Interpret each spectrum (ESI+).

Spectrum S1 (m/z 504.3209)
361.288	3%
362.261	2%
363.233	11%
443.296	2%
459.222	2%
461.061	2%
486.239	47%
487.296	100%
Tentatively CC(C)(C)c1cc2c(c(C(C)(C)C)c1)OP(=O)(O)Oc1c(cc(C(C)(C)C)cc1C(C)(C)C)C2 (C29H43O4P, [M+NH4]+). This scan alone may not settle the call. RT = 16.5 min.
Annotated peaks: 487.296 C29H44O4P+ (loss of NH3)
Chance of each structure for C29H43O4P [M+NH4]+: CC(C)(C)c1cc2c(c(C(C)(C)C)c1)OP(=O)(O)Oc1c(cc(C(C)(C)C)cc1C(C)(C)C)C2: 0.51; other: 0.49

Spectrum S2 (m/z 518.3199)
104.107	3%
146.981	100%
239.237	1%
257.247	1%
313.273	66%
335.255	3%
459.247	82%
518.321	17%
Tentatively the lipid LPC 16:0 (C24H50NO7P, [M+Na]+). RT = 16.9 min.
Annotated peaks: 146.981 C2H5NaO4P+; 313.273 C19H37O3+; 459.247 C21H41NaO7P+ (loss of C3H9N); 518.321 C24H50NNaO7P+ precursor

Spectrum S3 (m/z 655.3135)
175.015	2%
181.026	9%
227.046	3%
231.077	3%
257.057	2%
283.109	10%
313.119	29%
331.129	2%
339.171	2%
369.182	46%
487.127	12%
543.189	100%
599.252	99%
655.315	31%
Losses from the precursor: C4H8 to 599.252. Formula candidates: C40H44N2NaO5+ (score 0.18, explains 100%). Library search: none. RT = 17.0 min

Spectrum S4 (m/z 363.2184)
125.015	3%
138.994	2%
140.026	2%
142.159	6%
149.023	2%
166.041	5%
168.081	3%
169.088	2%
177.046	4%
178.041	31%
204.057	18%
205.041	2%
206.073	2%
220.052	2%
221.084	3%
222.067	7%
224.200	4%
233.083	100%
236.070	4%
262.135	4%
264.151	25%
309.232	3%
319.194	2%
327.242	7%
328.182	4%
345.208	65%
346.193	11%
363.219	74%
C21H32ClN2O+; most likely C21H31ClN2O as [M+H]+. No structure assigned. RT = 17.0 min.
Annotated peaks: 142.159 C9H20N+; 166.041 C9H9ClN+ (loss of C12H23NO); 178.041 C10H9ClN+ (loss of C11H23NO); 204.057 C12H11ClN+ (loss of C9H21NO); 222.067 C12H13ClNO+ (loss of C9H19N); 233.083 C13H14ClN2+ (loss of C8H18O); 264.151 C16H23ClN+ (loss of C5H9NO); 327.242 C21H31N2O+ (loss of HCl); 345.208 C21H30ClN2+ (loss of H2O); 346.193 C21H29ClNO+ (loss of NH3); 363.219 C21H32ClN2O+ precursor

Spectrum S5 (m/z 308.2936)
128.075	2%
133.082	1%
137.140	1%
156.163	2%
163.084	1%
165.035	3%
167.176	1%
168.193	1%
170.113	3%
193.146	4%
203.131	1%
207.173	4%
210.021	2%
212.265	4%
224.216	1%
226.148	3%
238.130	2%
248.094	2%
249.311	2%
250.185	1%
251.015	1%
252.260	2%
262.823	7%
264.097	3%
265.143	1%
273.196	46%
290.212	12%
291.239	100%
Ion formula C20H38NO+; adduct and structure open. This scan alone may not settle the call. Some main peaks are unassigned, so the spectrum may be mixed. RT = 16.7 min

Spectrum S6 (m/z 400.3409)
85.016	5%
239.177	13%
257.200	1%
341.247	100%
Ion formula probably C23H46NO4+. Some main peaks are unassigned, so the spectrum may be mixed. RT = 17.0 min

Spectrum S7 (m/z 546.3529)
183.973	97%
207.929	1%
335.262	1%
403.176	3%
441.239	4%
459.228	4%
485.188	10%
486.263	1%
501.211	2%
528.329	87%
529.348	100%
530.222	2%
Ion formula C28H53NO7P+; adduct and structure open. This scan alone may not settle the call. Some main peaks are unassigned, so the spectrum may be mixed. RT = 16.7 min

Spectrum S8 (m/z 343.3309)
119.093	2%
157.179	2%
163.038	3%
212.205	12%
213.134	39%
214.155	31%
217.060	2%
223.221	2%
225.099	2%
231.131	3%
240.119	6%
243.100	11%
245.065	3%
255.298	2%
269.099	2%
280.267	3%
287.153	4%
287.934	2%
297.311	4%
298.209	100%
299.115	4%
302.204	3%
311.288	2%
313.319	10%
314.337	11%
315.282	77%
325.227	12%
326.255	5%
Ion formula probably C20H43N2O2+. This scan alone may not settle the call. Some main peaks are unassigned, so the spectrum may be mixed. RT = 16.8 min

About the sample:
Sample origin: Mus musculus
MS platform: LTQ Orbitrap Velos
Preparation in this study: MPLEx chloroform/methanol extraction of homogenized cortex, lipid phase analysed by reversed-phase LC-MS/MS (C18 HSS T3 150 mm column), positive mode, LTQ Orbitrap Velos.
This injection: extract: MPLEx chloroform/methanol, lipid phase; treatment: mock (PBS); strain: C57BL/6J; time: 4 days; method: LC-MS/MS lipidomics, positive mode, C18 150 mm; material: brain cortex
Study: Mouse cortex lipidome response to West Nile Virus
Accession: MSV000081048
